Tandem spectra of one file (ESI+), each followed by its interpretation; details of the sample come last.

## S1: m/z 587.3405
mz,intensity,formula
84.0450,85,C4H6NO+
86.0970,999,C5H12N+
120.0810,91,C8H10N+
129.1024,85,C6H13N2O+
132.1021,104,C6H14NO2+
143.1180,127,C7H15N2O+
171.1130,82,C8H15N2O2+
183.1129,82,C9H15N2O2+
186.1238,125,C8H16N3O2+
197.1285,82,C10H17N2O2+
199.1807,80,C11H23N2O+
200.1394,105,C9H18N3O2+
201.1233,105,C9H17N2O3+
214.1187,115,C9H16N3O3+
215.1389,103,C10H19N2O3+
228.1343,167,C10H18N3O3+
229.1182,90,C10H17N2O4+
343.1608,133,C14H23N4O6+
Assignment: Ion formula probably C26H47N6O9+. The call may need more than this one scan. Confidence 0.56. tR 284 s.

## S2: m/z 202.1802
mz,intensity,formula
79.0549,20,
81.0705,48,C6H9+
83.0862,80,C6H11+
93.0704,35,
95.0860,23,
97.0653,28,
97.1017,34,
107.0859,128,C8H11+ (C3H13NO2 lost)
121.1015,57,
123.1171,21,
125.0963,49,C8H13O+ (C3H11NO lost)
139.1119,22,
149.0962,69,
149.1326,57,C11H17+ (2 H2O + NH3 lost)
167.1067,278,
184.1697,999,C11H22NO+ (H2O lost)
185.1172,70,
202.1802,566,C11H24NO2+ precursor
Assignment: Tentatively 11-aminoundecanoicacid, NCCCCCCCCCCC(=O)O or a related isomer (C11H23NO2, [M+H]+). Likely class: Fatty Acyls. Confidence 0.69. tR 287 s.
Chance of each structure for C11H23NO2 [M+H]+: 11-aminoundecanoicacid, NCCCCCCCCCCC(=O)O (0.69); 11-hydroxyundecanamide, NC(=O)CCCCCCCCCCO (0.05); not listed (0.26)

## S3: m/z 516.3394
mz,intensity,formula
86.0970,999,C5H12N+
104.1074,140,C5H14NO+
129.1024,212,C6H13N2O+
132.1020,118,C6H14NO2+
143.1180,218,C7H15N2O+
157.0972,110,C7H13N2O2+
157.1336,93,C8H17N2O+
171.1129,179,C8H15N2O2+
173.1285,101,C8H17N2O2+
187.1082,73,C8H15N2O3+
187.1441,129,C9H19N2O2+
197.1285,205,C10H17N2O2+
201.1234,259,C9H17N2O3+
215.1390,138,C10H19N2O3+
272.1246,158,C11H18N3O5+
272.1607,85,C12H22N3O4+
286.1401,109,C12H20N3O5+
296.1968,161,C15H26N3O3+
Assignment: Ion formula probably C24H46N5O7+. The call may need more than this one scan. Confidence 0.64. tR 288 s.

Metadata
Source given for the study: environmental samples
Mass spectrometer: Q Exactive
Extract: PPL solid-phase extraction
Setting: sea foam
Method: positive mode
Material: seawater dissolved organic matter
Dataset: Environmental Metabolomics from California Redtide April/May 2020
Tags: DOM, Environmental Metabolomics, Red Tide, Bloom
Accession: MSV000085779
